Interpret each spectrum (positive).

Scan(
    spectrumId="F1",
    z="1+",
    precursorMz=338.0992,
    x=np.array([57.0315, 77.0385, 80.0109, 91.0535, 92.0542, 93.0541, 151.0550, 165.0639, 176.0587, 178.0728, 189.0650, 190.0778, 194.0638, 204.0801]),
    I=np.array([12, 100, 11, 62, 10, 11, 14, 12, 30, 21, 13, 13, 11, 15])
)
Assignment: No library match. No confident formula. By mass alone: 93.0541 C3H9O3+, 77.0385 C6H5+. It comes off at 84 s.

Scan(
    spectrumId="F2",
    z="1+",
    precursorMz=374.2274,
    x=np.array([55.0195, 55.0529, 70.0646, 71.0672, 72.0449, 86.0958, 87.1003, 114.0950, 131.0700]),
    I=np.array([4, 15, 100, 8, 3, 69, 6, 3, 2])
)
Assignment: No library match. Ranked ion formulas (unconfirmed): C22H32NO4+ (71% of fragment height); C17H32N3O6+ (74% of fragment height). By mass alone: 86.0958 C5H12N+, 70.0646 C4H8N+, 55.0529 C4H7+. Often a marker: 86.0958 (leucine or isoleucine immonium), 70.0646 (proline immonium); isomers are possible. It comes off at 87 s.

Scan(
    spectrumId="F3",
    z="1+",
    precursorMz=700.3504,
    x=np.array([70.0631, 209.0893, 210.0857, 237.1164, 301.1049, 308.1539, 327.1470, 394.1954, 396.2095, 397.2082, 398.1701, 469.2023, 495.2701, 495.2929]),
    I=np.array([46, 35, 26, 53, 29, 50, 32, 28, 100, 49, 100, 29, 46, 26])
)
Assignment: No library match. No confident formula. It comes off at 90 s.

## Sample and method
Species: Antarctic bacteria
Acquired on: Agilent QTOF
Study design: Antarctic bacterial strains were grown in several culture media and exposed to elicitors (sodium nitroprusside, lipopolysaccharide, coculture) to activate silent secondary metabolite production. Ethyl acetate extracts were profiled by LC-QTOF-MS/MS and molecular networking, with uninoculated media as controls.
Sample: medium: CGA
Title: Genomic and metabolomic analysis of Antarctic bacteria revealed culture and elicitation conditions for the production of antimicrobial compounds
Keywords: Metabolome, Antarctic, Bacteria
MassIVE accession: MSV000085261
